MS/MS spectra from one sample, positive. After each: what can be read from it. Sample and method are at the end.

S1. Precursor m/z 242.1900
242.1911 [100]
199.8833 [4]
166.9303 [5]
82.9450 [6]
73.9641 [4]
Best ion formula, uncertain: C17H24N+. RT = 501 s

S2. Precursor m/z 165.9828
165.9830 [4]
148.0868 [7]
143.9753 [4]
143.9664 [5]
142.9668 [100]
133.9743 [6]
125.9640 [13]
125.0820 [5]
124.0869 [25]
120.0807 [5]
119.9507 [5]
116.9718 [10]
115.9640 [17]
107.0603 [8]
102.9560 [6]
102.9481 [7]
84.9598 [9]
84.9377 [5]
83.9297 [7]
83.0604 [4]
Likely inorganic or metal-containing ion. A better scan would help confirm this. RT = 508 s

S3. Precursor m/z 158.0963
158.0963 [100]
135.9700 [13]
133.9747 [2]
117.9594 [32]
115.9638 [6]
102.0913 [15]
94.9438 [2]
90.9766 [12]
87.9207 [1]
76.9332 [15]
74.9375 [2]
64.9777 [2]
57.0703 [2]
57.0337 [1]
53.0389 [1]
Likely inorganic or metal-containing ion. RT = 495 s

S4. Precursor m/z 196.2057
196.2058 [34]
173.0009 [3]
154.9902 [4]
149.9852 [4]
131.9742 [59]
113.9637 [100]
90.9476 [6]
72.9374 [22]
Likely inorganic or metal-containing ion. RT = 501 s

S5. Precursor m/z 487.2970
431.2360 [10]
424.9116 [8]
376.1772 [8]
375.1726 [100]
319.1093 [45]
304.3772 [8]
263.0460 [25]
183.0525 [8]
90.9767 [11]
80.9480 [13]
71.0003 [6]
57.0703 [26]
[M+H]+ of C29H43O4P; best candidate, uncertain: CC(C)(C)c1cc2c(c(C(C)(C)C)c1)OP(=O)(O)Oc1c(cc(C(C)(C)C)cc1C(C)(C)C)C2. Likely class: Organic phosphoric acids and derivatives. RT = 495 s.
Assigned peaks: 431.2360 C25H36O4P+ (loss of C4H8); 375.1726 C21H28O4P+ (loss of C8H16); 319.1093 C17H20O4P+ (loss of C12H24); 263.0460 C13H12O4P+; 57.0703 C4H9+
Possible structures for C29H43O4P [M+H]+ (probability): 51% CC(C)(C)c1cc2c(c(C(C)(C)C)c1)OP(=O)(O)Oc1c(cc(C(C)(C)C)cc1C(C)(C)C)C2; 4% CC(C)(C)c1ccc2c(C(C)(C)C)c1Cc1c(C(C)(C)C)ccc(c1C(C)(C)C)OP(=O)(O)O2; 4% COP1(=O)Oc2c(cc(C(C)(C)C)cc2C(C)(C)C)-c2cc(C(C)(C)C)cc(C(C)(C)C)c2O1; 4% CC(C)(C)c1cc2c(c(C(C)(C)C)c1)Cc1c(cc(C(C)(C)C)cc1C(C)(C)C)OP(=O)(O)O2; 37% other

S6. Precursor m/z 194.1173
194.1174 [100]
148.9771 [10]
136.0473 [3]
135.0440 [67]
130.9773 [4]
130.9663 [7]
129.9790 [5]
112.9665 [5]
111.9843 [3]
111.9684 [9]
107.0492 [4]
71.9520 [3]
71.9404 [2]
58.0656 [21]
[M]+ of C11H16NO2; best candidate, uncertain: (4-carboxyphenyl)methyl-trimethylazanium, C[N+](C)(C)Cc1ccc(C(=O)O)cc1. RT = 499 s.
Assigned peaks: 194.1174 C11H16NO2+ (precursor); 135.0440 C8H7O2+ (loss of C3H9N); 107.0492 C7H7O+ (loss of C4H9NO); 58.0656 C3H8N+ (loss of C8H8O2)
Possible structures for C11H16NO2 [M]+ (probability): 53% (4-carboxyphenyl)methyl-trimethylazanium, C[N+](C)(C)Cc1ccc(C(=O)O)cc1; 47% other

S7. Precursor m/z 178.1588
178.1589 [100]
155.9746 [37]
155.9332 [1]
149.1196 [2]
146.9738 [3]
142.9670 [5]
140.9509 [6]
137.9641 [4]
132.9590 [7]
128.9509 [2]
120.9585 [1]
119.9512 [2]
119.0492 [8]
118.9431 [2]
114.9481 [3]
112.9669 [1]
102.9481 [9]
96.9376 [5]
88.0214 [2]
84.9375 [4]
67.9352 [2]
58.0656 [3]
Best ion formula, uncertain: C12H20N+. The call may need more than this one scan. RT = 493 s

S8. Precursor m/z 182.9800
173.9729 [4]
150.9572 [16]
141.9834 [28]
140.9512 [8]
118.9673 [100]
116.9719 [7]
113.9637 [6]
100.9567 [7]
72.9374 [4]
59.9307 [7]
Likely inorganic or metal-containing ion. RT = 500 s

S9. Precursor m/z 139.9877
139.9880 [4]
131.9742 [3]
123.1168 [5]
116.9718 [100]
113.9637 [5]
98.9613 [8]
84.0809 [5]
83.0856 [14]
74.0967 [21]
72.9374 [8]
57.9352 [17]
Likely inorganic or metal-containing ion. RT = 507 s

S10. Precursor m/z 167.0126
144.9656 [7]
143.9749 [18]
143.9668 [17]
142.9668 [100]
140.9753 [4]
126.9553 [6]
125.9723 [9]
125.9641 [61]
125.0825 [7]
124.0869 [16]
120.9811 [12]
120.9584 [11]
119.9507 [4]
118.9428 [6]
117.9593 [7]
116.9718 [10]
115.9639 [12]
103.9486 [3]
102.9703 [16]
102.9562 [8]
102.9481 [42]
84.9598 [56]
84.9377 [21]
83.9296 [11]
Unassigned. RT = 493 s

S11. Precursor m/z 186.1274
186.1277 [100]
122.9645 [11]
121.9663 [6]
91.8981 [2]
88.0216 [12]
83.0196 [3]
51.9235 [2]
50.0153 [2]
Likely inorganic or metal-containing ion. A better scan would help confirm this. RT = 494 s

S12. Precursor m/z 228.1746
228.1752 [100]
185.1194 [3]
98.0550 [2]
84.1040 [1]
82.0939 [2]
C16H22N+; most likely C16H21N as [M+H]+. No structure assigned. RT = 501 s

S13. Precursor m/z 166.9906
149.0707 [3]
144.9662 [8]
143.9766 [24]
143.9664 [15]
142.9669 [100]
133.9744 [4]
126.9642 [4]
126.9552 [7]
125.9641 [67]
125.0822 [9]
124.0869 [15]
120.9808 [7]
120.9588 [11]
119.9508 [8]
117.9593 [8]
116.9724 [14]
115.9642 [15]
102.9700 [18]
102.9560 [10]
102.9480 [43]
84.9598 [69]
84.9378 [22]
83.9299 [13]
Likely inorganic or metal-containing ion. RT = 494 s

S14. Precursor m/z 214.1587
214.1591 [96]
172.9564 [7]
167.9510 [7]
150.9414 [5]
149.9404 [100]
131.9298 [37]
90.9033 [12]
Likely inorganic or metal-containing ion. RT = 501 s

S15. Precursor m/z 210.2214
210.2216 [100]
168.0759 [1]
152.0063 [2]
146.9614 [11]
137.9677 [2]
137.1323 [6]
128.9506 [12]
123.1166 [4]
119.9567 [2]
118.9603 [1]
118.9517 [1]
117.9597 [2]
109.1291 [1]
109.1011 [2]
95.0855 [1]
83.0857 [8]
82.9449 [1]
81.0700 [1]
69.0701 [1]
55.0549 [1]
Best ion formula, uncertain: C14H28N+. The call may need more than this one scan. RT = 501 s

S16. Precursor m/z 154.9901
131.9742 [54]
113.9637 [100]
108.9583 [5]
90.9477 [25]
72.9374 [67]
Likely inorganic or metal-containing ion. RT = 493 s

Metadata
MS platform: Q Exactive
Run type: blank
Method: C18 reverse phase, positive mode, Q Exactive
Data set: ONR Primary - Rat - plasma
